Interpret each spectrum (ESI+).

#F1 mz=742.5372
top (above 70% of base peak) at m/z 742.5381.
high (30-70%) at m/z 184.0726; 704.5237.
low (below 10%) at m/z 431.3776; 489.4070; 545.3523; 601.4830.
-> Ion formula probably C41H77NO8P+. Class: Glycerophospholipids. (p = 0.68). RT = 328 s.
Peak assignments: 184.0726 C5H15NO4P+ | 704.5237 C38H75NO8P+ | 742.5381 C41H77NO8P+ (precursor)

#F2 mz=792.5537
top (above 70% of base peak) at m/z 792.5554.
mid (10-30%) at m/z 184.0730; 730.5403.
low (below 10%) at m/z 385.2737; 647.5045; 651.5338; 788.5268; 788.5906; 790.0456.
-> Ion formula probably C45H79NO8P+. (p = 0.75). RT = 339 s.
Peak assignments: 184.0730 C5H15NO4P+ | 792.5554 C45H79NO8P+ (precursor)

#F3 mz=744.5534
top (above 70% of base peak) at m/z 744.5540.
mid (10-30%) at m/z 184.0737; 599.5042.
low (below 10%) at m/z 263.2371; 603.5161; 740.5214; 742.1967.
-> Ion formula probably C41H79NO8P+. Class: Glycerophospholipids. (p = 0.79). RT = 360 s.
Peak assignments: 184.0737 C5H15NO4P+ | 599.5042 C39H67O4+ | 744.5540 C41H79NO8P+ (precursor)

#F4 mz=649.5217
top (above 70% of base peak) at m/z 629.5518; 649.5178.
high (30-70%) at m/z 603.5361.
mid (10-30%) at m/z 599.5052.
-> Likely inorganic or metal-containing ion. (p = 0.65). RT = 365 s

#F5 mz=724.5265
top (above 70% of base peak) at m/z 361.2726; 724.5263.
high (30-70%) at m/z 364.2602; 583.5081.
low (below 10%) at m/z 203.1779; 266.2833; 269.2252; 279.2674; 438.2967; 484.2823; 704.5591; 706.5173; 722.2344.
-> Tentatively the lipid PE O-36:5 (C41H74NO7P, [M+H]+). (p = 0.59). RT = 398 s.
Peak assignments: 266.2833 C18H36N+ | 269.2252 C20H29+ | 279.2674 C19H35O+ | 361.2726 C23H37O3+ | 364.2602 C18H39NO4P+ | 484.2823 C25H43NO6P+ | 583.5081 C39H67O3+ | 706.5173 C41H73NO6P+ | 724.5263 C41H75NO7P+ (precursor)

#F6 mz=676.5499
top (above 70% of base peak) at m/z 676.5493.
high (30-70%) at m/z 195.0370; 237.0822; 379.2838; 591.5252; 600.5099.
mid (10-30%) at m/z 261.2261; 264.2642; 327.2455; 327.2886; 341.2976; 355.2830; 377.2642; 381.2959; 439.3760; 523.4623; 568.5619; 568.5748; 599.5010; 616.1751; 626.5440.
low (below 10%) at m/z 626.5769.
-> Ion formula probably C41H74NO6+. A better scan would help confirm this. RT = 466 s

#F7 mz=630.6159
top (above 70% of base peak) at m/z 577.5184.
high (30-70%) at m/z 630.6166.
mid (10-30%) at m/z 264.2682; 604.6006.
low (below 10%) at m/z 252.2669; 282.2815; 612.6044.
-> Ion formula probably C42H80NO2+. Much of the strong signal is not assigned to this ion. RT = 474 s

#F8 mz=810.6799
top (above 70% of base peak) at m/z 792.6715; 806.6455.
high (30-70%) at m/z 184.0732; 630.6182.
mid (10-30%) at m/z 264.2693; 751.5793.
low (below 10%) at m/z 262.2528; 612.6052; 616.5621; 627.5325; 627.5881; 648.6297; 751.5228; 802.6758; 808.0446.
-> Precursor loses H2O to 792.6715, C6H12O6 to 630.6182. No confident formula. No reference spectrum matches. RT = 475 s

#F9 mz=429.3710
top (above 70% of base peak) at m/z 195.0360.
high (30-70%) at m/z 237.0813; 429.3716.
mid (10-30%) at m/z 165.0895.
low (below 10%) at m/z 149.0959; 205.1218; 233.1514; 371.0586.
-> The ion is C29H49O2+. A better scan would help confirm this. Much of the strong signal is not assigned to this ion. RT = 475 s

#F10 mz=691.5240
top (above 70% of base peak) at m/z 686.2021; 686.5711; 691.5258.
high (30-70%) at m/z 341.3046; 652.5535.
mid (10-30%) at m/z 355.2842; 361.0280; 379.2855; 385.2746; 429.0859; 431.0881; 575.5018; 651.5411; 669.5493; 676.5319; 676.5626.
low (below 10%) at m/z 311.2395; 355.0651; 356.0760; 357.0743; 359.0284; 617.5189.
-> The ion is C43H72NaO5+. Another ion of the same compound would help confirm this. Much of the strong signal is not assigned to this ion. RT = 479 s

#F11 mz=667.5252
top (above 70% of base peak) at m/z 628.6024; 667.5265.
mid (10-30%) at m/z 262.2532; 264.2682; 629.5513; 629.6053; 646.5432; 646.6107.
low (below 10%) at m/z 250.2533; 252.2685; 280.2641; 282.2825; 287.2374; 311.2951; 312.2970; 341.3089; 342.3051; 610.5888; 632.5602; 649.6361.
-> Ion formula probably C43H71O5+. A better scan would help confirm this. Much of the strong signal is not assigned to this ion. RT = 486 s

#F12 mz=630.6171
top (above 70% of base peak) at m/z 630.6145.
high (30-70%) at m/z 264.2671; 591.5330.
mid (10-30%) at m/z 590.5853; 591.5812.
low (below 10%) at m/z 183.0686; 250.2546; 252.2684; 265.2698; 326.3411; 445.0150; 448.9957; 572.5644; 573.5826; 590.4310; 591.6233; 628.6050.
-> Ion formula probably C42H80NO2+. RT = 493 s

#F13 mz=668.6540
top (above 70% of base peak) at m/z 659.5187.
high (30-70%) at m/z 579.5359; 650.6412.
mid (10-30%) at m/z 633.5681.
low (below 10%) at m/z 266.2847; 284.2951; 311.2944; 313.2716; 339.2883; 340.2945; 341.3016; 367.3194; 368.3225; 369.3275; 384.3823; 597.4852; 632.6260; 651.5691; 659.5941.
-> Ion formula probably C42H86NO4+. Much of the strong signal is not assigned to this ion. RT = 504 s

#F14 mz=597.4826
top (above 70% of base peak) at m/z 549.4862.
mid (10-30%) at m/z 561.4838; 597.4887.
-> Formula candidates: C34H65N2O6+, score 0.15. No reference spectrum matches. RT = 606 s

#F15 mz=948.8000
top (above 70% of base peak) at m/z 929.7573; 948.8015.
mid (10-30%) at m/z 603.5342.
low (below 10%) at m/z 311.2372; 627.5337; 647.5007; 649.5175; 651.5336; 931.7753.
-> The ion is C61H106NO6+. RT = 620 s

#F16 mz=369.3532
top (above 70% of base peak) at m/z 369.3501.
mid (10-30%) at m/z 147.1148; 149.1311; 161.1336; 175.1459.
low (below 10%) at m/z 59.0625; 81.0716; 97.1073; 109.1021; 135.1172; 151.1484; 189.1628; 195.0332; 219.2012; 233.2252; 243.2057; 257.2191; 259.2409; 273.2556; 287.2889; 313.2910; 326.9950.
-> Ion formula probably C27H45+. A better scan would help confirm this. RT = 630 s

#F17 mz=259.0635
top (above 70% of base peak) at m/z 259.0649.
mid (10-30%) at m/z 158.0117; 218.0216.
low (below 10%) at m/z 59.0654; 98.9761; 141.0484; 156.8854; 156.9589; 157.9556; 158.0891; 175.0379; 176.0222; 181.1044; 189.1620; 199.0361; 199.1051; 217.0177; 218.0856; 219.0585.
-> Probably not a sample metabolite as such: iron adduct ion, FeC13H17NO+. (p = 0.67). RT = 668 s

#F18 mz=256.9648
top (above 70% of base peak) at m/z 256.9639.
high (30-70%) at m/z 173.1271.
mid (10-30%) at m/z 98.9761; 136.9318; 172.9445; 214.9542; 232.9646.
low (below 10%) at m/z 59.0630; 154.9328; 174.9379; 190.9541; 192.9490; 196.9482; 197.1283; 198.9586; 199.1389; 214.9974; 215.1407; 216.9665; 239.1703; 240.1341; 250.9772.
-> Likely inorganic or metal-containing ion. (p = 0.80). RT = 801 s

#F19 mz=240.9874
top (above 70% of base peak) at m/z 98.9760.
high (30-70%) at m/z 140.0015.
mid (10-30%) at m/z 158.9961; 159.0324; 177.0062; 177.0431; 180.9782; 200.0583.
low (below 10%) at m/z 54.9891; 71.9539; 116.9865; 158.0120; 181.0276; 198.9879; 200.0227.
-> Likely metal adduct ion. (p = 0.51). RT = 827 s

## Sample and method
Source: Rattus norvegicus
Preparation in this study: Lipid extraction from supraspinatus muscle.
Material: supraspinatus muscle
Health: rotator cuff tear
Time: 0 days after surgery
Setting: right shoulder
Data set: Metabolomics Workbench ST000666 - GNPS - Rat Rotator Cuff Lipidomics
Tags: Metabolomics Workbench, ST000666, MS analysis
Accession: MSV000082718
